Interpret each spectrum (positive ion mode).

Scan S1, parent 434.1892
(434.1888 100) = C17H32N5O4S2+ precursor
(169.0973 32) = C8H13N2O2+
(201.0691 21)
(72.0812 12) = C4H10N+
(323.1569 11) = C12H27N4O2S2+ loss of C5H5NO2
(127.0869 10) = C6H11N2O+
(416.1777 6) = C17H30N5O3S2+ loss of H2O
(70.0654 6) = C4H8N+
(112.0390 5) = C5H6NO2+
(257.1972 3) = C12H25N4O2+ loss of C5H7NO2S2
(151.0866 3) = C8H11N2O+
(253.0666 3) = C8H17N2O3S2+ loss of C9H15N3O
(392.1799 3)
(306.1302 3) = C12H24N3O2S2+ loss of C5H8N2O2
(240.1703 3) = C12H22N3O2+ loss of C5H10N2O2S2
(112.1124 2) = C7H14N+
(266.0985 2) = C9H20N3O2S2+ loss of C8H12N2O2
(388.9620 2)
(173.0780 2)
(84.0810 2) = C5H10N+
(183.1131 2) = C9H15N2O2+
(252.0832 2)
(110.0959 2) = C7H12N+
(304.1153 2) = C12H22N3O2S2+ loss of C5H10N2O2
(374.1676 2) = C15H28N5O2S2+ loss of C2H4O2
(127.1041 2)
(86.0964 2) = C5H12N+
(308.2079 1) = C15H26N5O2+ loss of C2H6O2S2
Which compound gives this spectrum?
Ion C17H32N5O4S2+, likely [M+H]+ of C17H31N5O4S2; structure open. Estimated probability 0.84. Observed at 27 s.

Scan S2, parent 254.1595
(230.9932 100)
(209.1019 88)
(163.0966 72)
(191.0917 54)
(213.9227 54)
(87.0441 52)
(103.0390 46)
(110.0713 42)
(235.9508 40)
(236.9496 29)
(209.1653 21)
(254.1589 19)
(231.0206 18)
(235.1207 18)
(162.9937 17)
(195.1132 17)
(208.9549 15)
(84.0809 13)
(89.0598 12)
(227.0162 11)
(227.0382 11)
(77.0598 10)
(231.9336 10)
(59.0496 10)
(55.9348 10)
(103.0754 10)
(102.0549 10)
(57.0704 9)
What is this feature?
Ion formula C10H24NO6+; adduct and structure open. This scan alone may not settle the call. Observed at 27 s.

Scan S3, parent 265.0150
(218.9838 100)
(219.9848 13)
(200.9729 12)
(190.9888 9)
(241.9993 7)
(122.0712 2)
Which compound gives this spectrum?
Reads as metal adduct ion. Estimated probability 0.66. Observed at 28 s.

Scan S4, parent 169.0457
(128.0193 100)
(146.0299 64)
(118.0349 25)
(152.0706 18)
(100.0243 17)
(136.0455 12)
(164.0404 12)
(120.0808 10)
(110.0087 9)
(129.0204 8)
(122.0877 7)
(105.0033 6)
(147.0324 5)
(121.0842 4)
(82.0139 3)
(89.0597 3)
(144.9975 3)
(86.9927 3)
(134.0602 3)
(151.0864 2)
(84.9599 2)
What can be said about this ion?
Reads as magnesium adduct ion (MgC5H9N2O3+). Estimated probability 0.93. Observed at 28 s.

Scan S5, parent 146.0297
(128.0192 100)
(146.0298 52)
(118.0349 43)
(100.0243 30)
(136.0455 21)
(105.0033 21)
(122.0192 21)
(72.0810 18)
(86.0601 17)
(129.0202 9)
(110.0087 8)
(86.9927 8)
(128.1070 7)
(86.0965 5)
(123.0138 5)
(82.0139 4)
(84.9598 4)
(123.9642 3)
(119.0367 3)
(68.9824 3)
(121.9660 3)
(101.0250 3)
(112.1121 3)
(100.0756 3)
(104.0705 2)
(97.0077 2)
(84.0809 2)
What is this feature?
Reads as magnesium adduct ion (MgC3H8NO4+). Estimated probability 0.95. Observed at 28 s.

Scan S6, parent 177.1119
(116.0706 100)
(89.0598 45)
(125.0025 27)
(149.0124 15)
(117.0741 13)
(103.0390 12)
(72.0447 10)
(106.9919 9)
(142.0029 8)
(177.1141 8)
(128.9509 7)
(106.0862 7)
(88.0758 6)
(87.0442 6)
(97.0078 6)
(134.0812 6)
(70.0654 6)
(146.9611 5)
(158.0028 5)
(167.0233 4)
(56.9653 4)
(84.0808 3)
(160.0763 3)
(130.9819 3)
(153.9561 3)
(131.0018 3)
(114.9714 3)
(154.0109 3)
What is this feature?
Ion C8H17O4+, likely [M+H]+ of C8H16O4; structure open. Some main peaks are unassigned, so the spectrum may be mixed. Observed at 30 s.

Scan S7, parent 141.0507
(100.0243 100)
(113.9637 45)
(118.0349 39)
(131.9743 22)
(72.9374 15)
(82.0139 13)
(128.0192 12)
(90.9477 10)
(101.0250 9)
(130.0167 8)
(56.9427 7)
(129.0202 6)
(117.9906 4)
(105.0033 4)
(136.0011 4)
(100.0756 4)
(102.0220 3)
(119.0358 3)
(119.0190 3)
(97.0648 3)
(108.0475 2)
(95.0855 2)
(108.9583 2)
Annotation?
Reads as magnesium adduct ion (MgC4H9N2O2+). Estimated probability 0.52. Observed at 30 s.

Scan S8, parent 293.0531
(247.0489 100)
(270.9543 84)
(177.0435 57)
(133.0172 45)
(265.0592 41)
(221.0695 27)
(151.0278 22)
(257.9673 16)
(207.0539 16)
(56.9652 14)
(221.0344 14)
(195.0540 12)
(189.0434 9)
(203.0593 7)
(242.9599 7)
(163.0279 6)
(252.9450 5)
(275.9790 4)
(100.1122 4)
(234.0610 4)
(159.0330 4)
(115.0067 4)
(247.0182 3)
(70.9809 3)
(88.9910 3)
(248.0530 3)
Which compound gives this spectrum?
Reads as calcium adduct ion (CaC9H17O8+). Estimated probability 0.74. Observed at 31 s.

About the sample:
Sample origin: Homo sapiens
Mass spectrometer: Q Exactive
Study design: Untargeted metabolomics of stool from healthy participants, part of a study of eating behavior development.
Material: stool
Clinical group: healthy
Method: C18 RP-UHPLC, Q Exactive, positive mode
Extract: ethanol-water (9:1)
Title: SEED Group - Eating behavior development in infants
